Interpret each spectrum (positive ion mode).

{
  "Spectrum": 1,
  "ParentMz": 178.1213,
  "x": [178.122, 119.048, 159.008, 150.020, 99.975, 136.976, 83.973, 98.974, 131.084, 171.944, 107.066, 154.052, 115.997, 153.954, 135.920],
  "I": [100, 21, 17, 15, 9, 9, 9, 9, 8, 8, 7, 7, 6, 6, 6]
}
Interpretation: Losses from the precursor: C3H9N to 119.048. Best ion formula, uncertain: C11H16NO+. A better scan would help confirm this. Eluted at 376 s.

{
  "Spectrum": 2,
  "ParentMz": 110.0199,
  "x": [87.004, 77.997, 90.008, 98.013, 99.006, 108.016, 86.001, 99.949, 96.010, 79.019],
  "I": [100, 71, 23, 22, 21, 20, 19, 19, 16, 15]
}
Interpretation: Reads as magnesium adduct ion (MgC2H7O2Na+). A better scan would help confirm this. (p = 0.80). Eluted at 381 s.

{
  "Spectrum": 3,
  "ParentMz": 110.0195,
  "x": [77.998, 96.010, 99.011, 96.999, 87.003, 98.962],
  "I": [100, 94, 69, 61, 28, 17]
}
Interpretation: Reads as magnesium adduct ion (MgC2H7O2Na+). A better scan would help confirm this. (p = 0.80). Eluted at 354 s.

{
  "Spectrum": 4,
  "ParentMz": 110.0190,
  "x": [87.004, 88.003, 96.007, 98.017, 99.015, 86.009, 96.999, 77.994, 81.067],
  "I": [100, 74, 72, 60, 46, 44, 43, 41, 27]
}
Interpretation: Reads as magnesium adduct ion (MgC2H7O2Na+). A better scan would help confirm this. (p = 0.79). Eluted at 356 s.

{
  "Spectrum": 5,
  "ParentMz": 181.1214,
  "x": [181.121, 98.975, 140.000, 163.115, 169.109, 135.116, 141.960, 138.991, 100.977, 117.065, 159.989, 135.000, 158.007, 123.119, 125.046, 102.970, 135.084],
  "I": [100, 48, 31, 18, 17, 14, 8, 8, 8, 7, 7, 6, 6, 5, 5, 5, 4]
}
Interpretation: Losses from the precursor: CH2O2 to 135.116. Ion formula C11H17O2+; adduct and structure open. A better scan would help confirm this. Eluted at 362 s.

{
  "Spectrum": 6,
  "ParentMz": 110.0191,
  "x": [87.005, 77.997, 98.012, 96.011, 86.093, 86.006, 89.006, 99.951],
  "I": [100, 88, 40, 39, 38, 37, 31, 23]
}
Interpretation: Reads as magnesium adduct ion (MgC2H7O2Na+). A better scan would help confirm this. (p = 0.80). Eluted at 350 s.

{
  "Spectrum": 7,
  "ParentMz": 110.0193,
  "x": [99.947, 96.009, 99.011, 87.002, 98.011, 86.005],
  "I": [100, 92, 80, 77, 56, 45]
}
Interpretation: Reads as magnesium adduct ion (MgC2H7O2Na+). (p = 0.81). Eluted at 380 s.

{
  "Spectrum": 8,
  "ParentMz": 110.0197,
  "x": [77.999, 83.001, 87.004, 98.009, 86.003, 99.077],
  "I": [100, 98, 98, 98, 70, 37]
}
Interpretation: Reads as magnesium adduct ion (MgC2H7O2Na+). A better scan would help confirm this. (p = 0.77). Eluted at 386 s.

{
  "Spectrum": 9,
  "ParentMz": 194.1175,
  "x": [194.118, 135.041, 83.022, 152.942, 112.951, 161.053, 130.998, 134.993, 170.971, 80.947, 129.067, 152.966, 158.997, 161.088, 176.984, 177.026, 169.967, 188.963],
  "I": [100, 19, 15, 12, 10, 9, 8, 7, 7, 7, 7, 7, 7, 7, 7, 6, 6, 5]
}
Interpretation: Best ion formula, uncertain: C11H16NO2+. A better scan would help confirm this. Eluted at 357 s.

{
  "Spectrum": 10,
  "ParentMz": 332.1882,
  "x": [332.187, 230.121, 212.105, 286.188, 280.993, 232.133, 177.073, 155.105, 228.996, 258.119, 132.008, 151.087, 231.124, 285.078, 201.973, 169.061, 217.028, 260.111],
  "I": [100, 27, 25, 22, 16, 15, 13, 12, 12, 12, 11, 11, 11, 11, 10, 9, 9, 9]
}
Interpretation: No annotation. Eluted at 377 s.

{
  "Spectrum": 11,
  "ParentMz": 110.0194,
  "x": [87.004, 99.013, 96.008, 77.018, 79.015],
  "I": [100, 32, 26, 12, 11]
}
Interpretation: Reads as magnesium adduct ion (MgC2H7O2Na+). A better scan would help confirm this. (p = 0.80). Eluted at 366 s.

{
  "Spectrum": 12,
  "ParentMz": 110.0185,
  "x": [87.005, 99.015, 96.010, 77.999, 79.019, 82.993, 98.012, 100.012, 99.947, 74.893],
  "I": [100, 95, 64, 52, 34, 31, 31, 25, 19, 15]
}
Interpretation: Reads as magnesium adduct ion (MgC2H7O2Na+). (p = 0.81). Eluted at 366 s.

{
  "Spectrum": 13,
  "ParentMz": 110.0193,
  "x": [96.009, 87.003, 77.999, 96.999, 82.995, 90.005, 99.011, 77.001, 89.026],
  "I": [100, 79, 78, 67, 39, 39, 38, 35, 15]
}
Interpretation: Reads as magnesium adduct ion (MgC2H7O2Na+). A better scan would help confirm this. (p = 0.78). Eluted at 351 s.

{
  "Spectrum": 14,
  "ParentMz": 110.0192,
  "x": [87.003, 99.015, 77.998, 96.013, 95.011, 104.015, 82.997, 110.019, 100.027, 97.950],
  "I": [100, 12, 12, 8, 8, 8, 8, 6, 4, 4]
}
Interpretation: Reads as magnesium adduct ion (MgC2H7O2Na+). A better scan would help confirm this. (p = 0.79). Eluted at 352 s.

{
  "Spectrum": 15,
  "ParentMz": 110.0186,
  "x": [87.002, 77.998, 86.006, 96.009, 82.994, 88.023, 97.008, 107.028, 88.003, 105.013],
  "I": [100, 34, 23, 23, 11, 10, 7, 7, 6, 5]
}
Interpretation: Reads as magnesium adduct ion (MgC2H7O2Na+). (p = 0.81). Eluted at 361 s.

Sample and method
Species: Mus musculus
Acquired on: Bruker impact HD (Q-TOF)
Study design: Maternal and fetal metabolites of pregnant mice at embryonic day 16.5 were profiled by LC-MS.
Sample: time: embryonic day 16.5
Data set: Maternal and fetal metabolites GF/SPF E16.5 (mouse)
